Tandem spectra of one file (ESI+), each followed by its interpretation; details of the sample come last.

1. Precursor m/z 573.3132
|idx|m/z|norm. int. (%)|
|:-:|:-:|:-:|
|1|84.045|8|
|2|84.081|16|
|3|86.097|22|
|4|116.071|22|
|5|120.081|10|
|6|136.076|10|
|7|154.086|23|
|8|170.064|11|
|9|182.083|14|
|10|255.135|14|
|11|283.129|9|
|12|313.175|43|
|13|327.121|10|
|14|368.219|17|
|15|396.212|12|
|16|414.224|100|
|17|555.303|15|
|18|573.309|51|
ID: Mass differences fit H2O to 555.303. By mass alone: 136.076 C8H10NO+, 120.081 C8H10N+, 116.071 C5H10NO2+, 86.097 C5H12N+, 84.081 C5H10N+, 84.045 C4H6NO+. Possible markers: 86.097 (leucine or isoleucine immonium), 84.081 (lysine or pipecolate immonium). RT 4.7 min.

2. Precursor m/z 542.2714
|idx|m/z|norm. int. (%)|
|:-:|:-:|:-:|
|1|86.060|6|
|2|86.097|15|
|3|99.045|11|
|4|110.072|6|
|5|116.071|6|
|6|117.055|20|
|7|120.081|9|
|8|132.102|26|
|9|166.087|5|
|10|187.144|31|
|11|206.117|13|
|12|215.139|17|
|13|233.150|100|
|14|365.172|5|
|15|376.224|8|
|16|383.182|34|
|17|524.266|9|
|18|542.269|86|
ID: Likely formula C25H39N3O10 ([M+H]+, ion C25H40N3O10+). RT 4.7 min.
Annotated peaks: 542.269: C25H40N3O10+ precursor; 383.182: C18H27N2O7+; 376.224: C20H30N3O4+; 365.172: C18H25N2O6+; 233.150: C10H21N2O4+; 215.139: C10H19N2O3+; 206.117: C12H16NO2+; 187.144: C9H19N2O2+; 166.087: C9H12NO2+; 132.102: C6H14NO2+; 120.081: C8H10N+; 117.055: C5H9O3+; 116.071: C5H10NO2+; 110.072: C5H8N3+; 99.045: C5H7O2+; 86.097: C5H12N+; 86.060: C4H8NO+

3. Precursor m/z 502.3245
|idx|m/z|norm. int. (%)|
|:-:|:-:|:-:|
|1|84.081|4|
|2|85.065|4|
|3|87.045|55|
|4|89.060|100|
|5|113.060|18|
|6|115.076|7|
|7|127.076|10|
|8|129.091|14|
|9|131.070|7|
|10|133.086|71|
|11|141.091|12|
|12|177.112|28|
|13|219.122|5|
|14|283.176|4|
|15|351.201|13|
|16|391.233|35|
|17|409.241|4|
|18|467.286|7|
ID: Ion formula probably C22H48NO11+. This spectrum alone may not be enough to confirm it. RT 4.7 min.
Annotated peaks: 467.286: C22H43O10+ loss of H2O + NH3; 391.233: C19H35O8+; 283.176: C12H27O7+; 219.122: C10H19O5+; 177.112: C8H17O4+; 141.091: C8H13O2+; 133.086: C6H13O3+; 131.070: C6H11O3+; 129.091: C7H13O2+; 127.076: C7H11O2+; 115.076: C6H11O2+; 113.060: C6H9O2+; 89.060: C4H9O2+; 87.045: C4H7O2+; 85.065: C5H9O+

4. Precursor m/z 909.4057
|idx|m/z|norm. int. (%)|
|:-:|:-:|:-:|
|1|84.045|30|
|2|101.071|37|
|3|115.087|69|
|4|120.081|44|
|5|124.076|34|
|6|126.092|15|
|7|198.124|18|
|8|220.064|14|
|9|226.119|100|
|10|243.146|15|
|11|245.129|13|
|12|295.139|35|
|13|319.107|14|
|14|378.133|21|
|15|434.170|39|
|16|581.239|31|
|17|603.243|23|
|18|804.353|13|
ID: By mass alone: 126.092 C7H12NO+, 124.076 C7H10NO+, 120.081 C8H10N+, 115.087 C5H11N2O+, 101.071 C4H9N2O+, 84.045 C4H6NO+. Possible markers: 120.081 (phenylalanine immonium), 84.045 (glutamate or glutamine fragment). RT 4.7 min.

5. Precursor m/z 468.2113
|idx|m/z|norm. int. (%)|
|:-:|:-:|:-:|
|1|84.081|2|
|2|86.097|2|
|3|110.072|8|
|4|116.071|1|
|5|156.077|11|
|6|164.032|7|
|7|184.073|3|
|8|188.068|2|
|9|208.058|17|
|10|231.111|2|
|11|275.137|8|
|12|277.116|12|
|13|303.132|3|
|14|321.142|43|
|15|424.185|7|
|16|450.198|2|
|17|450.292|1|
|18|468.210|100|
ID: Formula candidates: C23H31N3NaO6+ 0.09. By mass alone: 156.077 C6H10N3O2+. RT 4.7 min.

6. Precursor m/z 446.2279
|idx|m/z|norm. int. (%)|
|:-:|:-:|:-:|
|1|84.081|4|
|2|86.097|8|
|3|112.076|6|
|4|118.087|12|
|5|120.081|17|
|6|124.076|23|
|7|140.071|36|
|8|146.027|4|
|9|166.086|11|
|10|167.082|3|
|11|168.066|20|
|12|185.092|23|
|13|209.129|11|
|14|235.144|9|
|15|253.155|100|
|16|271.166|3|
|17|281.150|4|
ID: Formula candidates: C23H32N3O6+ 0.28. By mass alone: 140.071 C7H10NO2+, 124.076 C7H10NO+, 120.081 C8H10N+, 118.087 C5H12NO2+, 112.076 C6H10NO+, 86.097 C5H12N+. Possible markers: 120.081 (phenylalanine immonium). RT 4.7 min.

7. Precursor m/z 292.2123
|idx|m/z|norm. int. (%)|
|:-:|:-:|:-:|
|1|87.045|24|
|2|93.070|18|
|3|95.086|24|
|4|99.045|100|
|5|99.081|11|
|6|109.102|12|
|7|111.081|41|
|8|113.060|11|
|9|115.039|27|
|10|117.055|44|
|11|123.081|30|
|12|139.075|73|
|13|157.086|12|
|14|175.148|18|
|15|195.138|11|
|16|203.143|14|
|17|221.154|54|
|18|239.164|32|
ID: Tentatively the lipid FA 14:1;O3 (C14H26O5, [M+NH4]+). RT 4.7 min.
Annotated peaks: 239.164: C14H23O3+ loss of 2 H2O + NH3; 221.154: C14H21O2+ loss of H9NO3; 203.143: C14H19O+ loss of H11NO4; 195.138: C12H19O2+ loss of C2H11NO3; 175.148: C13H19+; 157.086: C8H13O3+; 139.075: C8H11O2+; 123.081: C8H11O+; 117.055: C5H9O3+; 115.039: C5H7O3+; 113.060: C6H9O2+; 111.081: C7H11O+; 109.102: C8H13+; 99.081: C6H11O+; 99.045: C5H7O2+; 95.086: C7H11+; 93.070: C7H9+; 87.045: C4H7O2+

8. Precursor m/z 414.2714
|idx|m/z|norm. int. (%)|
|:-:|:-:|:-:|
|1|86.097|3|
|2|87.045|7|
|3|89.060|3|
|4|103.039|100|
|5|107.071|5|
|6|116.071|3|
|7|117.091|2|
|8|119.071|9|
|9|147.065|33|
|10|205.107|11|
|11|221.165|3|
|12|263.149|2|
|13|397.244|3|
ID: Ion formula probably C18H40NO9+. RT 4.8 min.
Annotated peaks: 205.107: C9H17O5+; 147.065: C6H11O4+; 119.071: C5H11O3+; 107.071: C4H11O3+; 103.039: C4H7O3+; 87.045: C4H7O2+

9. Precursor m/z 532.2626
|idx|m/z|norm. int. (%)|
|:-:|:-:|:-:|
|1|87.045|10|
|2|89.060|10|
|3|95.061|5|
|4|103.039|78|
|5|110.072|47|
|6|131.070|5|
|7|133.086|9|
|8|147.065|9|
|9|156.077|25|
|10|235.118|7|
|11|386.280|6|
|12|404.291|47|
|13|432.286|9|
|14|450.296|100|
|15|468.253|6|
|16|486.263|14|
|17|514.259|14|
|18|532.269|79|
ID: By mass alone: 156.077 C6H10N3O2+, 133.086 C6H13O3+, 131.070 C6H11O3+, 103.039 C4H7O3+, 95.061 C5H7N2+, 89.060 C4H9O2+, 87.045 C4H7O2+. RT 4.8 min.

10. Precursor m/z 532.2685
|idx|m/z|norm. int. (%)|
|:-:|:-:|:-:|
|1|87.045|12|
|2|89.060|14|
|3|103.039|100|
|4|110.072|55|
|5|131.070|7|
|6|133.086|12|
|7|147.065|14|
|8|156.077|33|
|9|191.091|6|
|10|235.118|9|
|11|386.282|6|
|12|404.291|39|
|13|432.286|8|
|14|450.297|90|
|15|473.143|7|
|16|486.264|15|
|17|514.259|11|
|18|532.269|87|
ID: Formula candidates: C24H42N3O8S+ 0.51. Top candidate: [M+H]+ of C24H41N3O8S. If C24H42N3O8S+: main product ions: 514.259 C24H40N3O7S+, 486.264 C23H40N3O6S+, 450.297 C24H40N3O5+, 432.286 C24H38N3O4+, 404.291 C23H38N3O3+, 386.282 C23H36N3O2+, 235.118 C10H19O6+, 191.091 C8H15O5+, 156.077 C6H10N3O2+, 147.065 C6H11O4+, 133.086 C6H13O3+, 131.070 C6H11O3+, 110.072 C5H8N3+, 103.039 C4H7O3+, 89.060 C4H9O2+, 87.045 C4H7O2+. Mass differences fit H2O to 514.259, CH2O2 to 486.264. RT 4.8 min.

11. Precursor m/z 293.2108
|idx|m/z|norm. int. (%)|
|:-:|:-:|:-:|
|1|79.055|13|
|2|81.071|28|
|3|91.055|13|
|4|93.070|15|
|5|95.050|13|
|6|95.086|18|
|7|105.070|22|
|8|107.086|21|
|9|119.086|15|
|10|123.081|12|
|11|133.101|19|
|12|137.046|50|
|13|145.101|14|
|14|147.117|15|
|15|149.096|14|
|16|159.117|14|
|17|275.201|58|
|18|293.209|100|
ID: Mass differences fit H2O to 275.201. By mass alone: 159.117 C12H15+, 149.096 C10H13O+, 147.117 C11H15+, 145.101 C11H13+, 133.101 C10H13+, 123.081 C8H11O+, 119.086 C9H11+, 107.086 C8H11+, 105.070 C8H9+, 95.086 C7H11+, 95.050 C6H7O+, 93.070 C7H9+, 91.055 C7H7+, 81.071 C6H9+, 79.055 C6H7+. Possible markers: 91.055 (benzyl or tropylium). RT 4.8 min.

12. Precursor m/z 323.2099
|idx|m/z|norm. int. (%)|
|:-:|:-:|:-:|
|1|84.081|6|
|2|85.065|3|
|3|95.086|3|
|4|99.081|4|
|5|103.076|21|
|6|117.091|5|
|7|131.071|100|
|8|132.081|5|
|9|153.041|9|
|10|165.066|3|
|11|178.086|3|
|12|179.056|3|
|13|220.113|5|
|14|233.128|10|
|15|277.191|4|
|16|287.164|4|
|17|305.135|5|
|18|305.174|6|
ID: By mass alone: 131.071 C6H11O3+, 103.076 C5H11O2+, 84.081 C5H10N+. RT 4.9 min.

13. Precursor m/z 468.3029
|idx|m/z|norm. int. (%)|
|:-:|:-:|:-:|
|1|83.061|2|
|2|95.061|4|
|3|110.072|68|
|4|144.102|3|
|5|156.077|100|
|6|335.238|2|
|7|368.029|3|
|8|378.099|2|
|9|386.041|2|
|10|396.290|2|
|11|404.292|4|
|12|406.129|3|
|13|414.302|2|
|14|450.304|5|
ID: Formula candidates: C19H42N5O8+ 0.09. By mass alone: 156.077 C6H10N3O2+. RT 4.9 min.

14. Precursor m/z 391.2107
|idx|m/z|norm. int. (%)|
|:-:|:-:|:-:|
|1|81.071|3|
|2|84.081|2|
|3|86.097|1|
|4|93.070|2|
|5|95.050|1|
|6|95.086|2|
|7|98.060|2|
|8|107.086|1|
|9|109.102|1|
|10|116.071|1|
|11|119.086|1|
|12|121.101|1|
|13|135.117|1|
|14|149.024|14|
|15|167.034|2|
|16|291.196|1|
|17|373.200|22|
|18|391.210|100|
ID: Composition C22H31O6+; not identified further. This scan alone may not settle the call. RT 4.9 min.

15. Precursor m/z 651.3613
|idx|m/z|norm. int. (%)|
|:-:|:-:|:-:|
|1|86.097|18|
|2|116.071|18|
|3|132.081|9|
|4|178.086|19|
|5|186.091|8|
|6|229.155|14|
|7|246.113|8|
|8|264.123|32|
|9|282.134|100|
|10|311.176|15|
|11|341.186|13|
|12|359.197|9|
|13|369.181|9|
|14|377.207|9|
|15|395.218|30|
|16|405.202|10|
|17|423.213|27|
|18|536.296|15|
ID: Likely formula C32H50N4O10 ([M+H]+, ion C32H51N4O10+). This scan alone may not settle the call. RT 4.9 min.
Annotated peaks: 536.296: C27H42N3O8+; 423.213: C21H31N2O7+; 405.202: C21H29N2O6+; 395.218: C20H31N2O6+; 377.207: C20H29N2O5+; 369.181: C21H25N2O4+; 359.197: C20H27N2O4+; 341.186: C20H25N2O3+; 311.176: C19H23N2O2+; 282.134: C14H20NO5+; 264.123: C14H18NO4+; 246.113: C14H16NO3+; 229.155: C11H21N2O3+; 186.091: C12H12NO+; 178.086: C10H12NO2+; 132.081: C9H10N+; 116.071: C5H10NO2+; 86.097: C5H12N+

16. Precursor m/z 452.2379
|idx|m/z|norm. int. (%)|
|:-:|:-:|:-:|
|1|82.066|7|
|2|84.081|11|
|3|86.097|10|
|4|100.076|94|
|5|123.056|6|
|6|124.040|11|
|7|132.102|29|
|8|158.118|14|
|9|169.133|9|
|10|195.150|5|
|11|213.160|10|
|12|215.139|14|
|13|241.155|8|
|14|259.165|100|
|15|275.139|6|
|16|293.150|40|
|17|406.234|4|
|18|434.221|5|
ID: Ion formula probably C22H34N3O7+. RT 4.9 min.
Annotated peaks: 406.234: C21H32N3O5+ loss of CH2O2; 293.150: C15H21N2O4+; 275.139: C15H19N2O3+; 259.165: C12H23N2O4+; 241.155: C12H21N2O3+; 215.139: C10H19N2O3+; 213.160: C11H21N2O2+; 195.150: C11H19N2O+; 169.133: C9H17N2O+; 158.118: C8H16NO2+; 132.102: C6H14NO2+; 124.040: C6H6NO2+; 123.056: C6H7N2O+; 100.076: C5H10NO+; 86.097: C5H12N+; 84.081: C5H10N+; 82.066: C5H8N+

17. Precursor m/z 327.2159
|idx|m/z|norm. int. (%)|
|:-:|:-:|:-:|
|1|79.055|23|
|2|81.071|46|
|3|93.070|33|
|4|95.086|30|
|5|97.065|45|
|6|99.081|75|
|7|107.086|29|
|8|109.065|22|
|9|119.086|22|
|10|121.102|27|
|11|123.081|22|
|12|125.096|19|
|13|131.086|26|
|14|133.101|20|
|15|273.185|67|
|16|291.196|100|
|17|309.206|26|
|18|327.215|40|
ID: Mass differences fit H2O to 309.206, 2 H2O to 291.196, 3 H2O to 273.185. By mass alone: 133.101 C10H13+, 131.086 C10H11+, 125.096 C8H13O+, 123.081 C8H11O+, 121.102 C9H13+, 119.086 C9H11+, 109.065 C7H9O+, 107.086 C8H11+, 99.081 C6H11O+, 97.065 C6H9O+, 95.086 C7H11+, 93.070 C7H9+, 81.071 C6H9+, 79.055 C6H7+. RT 4.9 min.

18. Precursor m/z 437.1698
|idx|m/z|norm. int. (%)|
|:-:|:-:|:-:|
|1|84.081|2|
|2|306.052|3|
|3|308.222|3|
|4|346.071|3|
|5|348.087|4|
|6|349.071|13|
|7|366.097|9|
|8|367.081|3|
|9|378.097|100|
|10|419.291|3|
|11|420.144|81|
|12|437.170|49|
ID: Formula candidates: C24H25N2O6+ 0.56; C16H29N4O8S+ 0.34. If C24H25N2O6+: main product ions: 420.144 C24H22NO6+, 378.097 C21H16NO6+, 366.097 C20H16NO6+, 349.071 C20H13O6+. Mass differences fit NH3 to 420.144, C3H9N to 378.097. RT 4.9 min.

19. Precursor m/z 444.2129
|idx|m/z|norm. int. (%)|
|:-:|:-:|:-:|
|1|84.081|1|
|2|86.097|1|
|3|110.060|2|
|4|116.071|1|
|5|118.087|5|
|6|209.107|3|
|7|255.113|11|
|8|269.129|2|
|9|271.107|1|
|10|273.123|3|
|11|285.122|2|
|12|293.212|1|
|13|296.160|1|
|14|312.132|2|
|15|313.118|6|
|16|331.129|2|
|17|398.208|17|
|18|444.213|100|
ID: [M+H]+ of C23H29N3O6; a weak lead is CC(C)CC(NC(Cc1cncn1C(Cc1ccccc1)C1=COCO1)C(=O)O)C(=O)O or something close to it. Likely class: Carboxylic acids and derivatives. RT 5.0 min.
Annotated peaks: 444.213: C23H30N3O6+ precursor; 398.208: C22H28N3O4+ loss of CH2O2; 331.129: C17H19N2O5+; 313.118: C17H17N2O4+; 312.132: C14H20N2O6+•; 296.160: C14H22N3O4+; 285.122: C13H19NO6+•; 273.123: C15H17N2O3+; 271.107: C15H15N2O3+; 269.129: C16H17N2O2+; 255.113: C15H15N2O2+; 209.107: C14H13N2+; 118.087: C5H12NO2+; 110.060: C6H8NO+; 86.097: C5H12N+; 84.081: C5H10N+
Possible structures for C23H29N3O6 [M+H]+ (probability): CC(C)CC(NC(Cc1cncn1C(Cc1ccccc1)C1=COCO1)C(=O)O)C(=O)O 0.51; none of these 0.49

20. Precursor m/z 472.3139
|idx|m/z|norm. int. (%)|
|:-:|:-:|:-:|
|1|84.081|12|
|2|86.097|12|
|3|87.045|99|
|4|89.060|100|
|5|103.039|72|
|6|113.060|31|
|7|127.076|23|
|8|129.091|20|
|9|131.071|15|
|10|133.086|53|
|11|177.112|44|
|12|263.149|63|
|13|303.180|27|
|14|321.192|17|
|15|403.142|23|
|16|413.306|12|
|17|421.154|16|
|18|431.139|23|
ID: By mass alone: 133.086 C6H13O3+, 131.071 C6H11O3+, 129.091 C7H13O2+, 127.076 C7H11O2+, 113.060 C6H9O2+, 103.039 C4H7O3+, 89.060 C4H9O2+, 87.045 C4H7O2+, 86.097 C5H12N+, 84.081 C5H10N+. Possible markers: 133.086 (polyethylene glycol unit), 89.060 (polyethylene glycol unit). RT 5.0 min.

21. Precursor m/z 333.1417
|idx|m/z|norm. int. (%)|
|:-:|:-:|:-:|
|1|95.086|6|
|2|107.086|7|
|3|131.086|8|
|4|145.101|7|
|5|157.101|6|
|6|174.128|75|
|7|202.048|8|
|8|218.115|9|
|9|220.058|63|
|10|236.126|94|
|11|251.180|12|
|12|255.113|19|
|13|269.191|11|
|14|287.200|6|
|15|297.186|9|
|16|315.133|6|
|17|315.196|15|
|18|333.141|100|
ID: Formula candidates: C18H19F2N2O2+ 0.68; C15H22N2NaO5+ 0.29. Top candidate: [M+H]+ of C18H18F2N2O2. If C18H19F2N2O2+: main product ions: 255.113 C15H15N2O2+, 236.126 C14H16F2N+, 220.058 C12H8F2NO+, 202.048 C12H6F2N+, 174.128 C12H16N+, 157.101 C12H13+, 145.101 C11H13+, 131.086 C10H11+, 107.086 C8H11+, 95.086 C7H11+. RT 5.0 min.

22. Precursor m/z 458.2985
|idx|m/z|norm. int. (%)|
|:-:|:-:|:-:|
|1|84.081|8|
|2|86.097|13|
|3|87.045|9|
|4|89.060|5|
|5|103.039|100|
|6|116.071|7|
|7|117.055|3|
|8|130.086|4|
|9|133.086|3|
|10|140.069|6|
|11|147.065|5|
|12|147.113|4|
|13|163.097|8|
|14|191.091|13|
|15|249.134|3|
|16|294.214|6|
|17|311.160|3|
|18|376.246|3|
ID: By mass alone: 116.071 C5H10NO2+, 103.039 C4H7O3+, 87.045 C4H7O2+, 86.097 C5H12N+, 84.081 C5H10N+. RT 5.0 min.

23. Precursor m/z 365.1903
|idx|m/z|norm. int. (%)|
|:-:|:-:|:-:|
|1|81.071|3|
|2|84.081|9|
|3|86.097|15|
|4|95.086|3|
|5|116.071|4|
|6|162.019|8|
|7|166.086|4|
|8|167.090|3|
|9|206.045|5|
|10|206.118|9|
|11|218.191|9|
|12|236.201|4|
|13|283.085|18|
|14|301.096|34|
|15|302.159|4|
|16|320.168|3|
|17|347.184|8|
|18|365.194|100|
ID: By mass alone: 116.071 C5H10NO2+, 95.086 C7H11+, 86.097 C5H12N+, 84.081 C5H10N+, 81.071 C6H9+. Possible markers: 86.097 (leucine or isoleucine immonium), 84.081 (lysine or pipecolate immonium). RT 5.0 min.

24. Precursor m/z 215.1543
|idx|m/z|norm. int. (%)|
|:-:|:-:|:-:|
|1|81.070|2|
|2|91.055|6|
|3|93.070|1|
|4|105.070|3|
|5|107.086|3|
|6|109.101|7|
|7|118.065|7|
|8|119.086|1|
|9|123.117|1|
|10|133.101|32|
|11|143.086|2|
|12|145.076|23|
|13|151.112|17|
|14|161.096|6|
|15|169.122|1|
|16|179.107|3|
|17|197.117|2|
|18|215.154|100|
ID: Ion formula probably C14H19N2+. RT 5.0 min.
Annotated peaks: 215.154: C14H19N2+ precursor; 145.076: C9H9N2+ loss of C5H10; 143.086: C11H11+ loss of C3H8N2; 133.101: C10H13+ loss of C4H6N2; 123.117: C9H15+ loss of C5H4N2; 118.065: C8H8N+ loss of C6H11N; 109.101: C8H13+; 107.086: C8H11+; 105.070: C8H9+; 93.070: C7H9+; 91.055: C7H7+; 81.070: C6H9+

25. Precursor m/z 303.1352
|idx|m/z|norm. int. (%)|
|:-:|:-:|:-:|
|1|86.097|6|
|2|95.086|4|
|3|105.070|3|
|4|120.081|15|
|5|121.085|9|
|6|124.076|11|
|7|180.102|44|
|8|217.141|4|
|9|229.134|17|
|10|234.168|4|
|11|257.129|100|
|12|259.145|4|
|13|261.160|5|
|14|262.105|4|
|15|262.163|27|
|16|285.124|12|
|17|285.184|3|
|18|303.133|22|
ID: Likely formula C16H18N2O4 ([M+H]+, ion C16H19N2O4+). RT 5.0 min.
Annotated peaks: 303.133: C16H19N2O4+ precursor; 285.124: C16H17N2O3+ loss of H2O; 257.129: C15H17N2O2+ loss of CH2O2; 229.134: C14H17N2O+ loss of C2H2O3; 180.102: C10H14NO2+; 124.076: C7H10NO+; 120.081: C8H10N+; 86.097: C5H12N+
Possible structures for C16H18N2O4 [M+H]+ (probability): C=CC1=C(C)C(=CC2=C(C)C(CCC(=O)O)C(=O)N2)NC1=O 0.16; none of these 0.84

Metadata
Species: Mus musculus
MS platform: Q Exactive
Preparation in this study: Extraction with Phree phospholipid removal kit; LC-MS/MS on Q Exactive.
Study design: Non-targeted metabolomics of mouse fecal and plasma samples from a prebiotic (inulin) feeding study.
Run details: extract: Phree phospholipid removal kit; material: feces; treatment: inulin prebiotic
Study: Plasma and Fecal Samples
Repository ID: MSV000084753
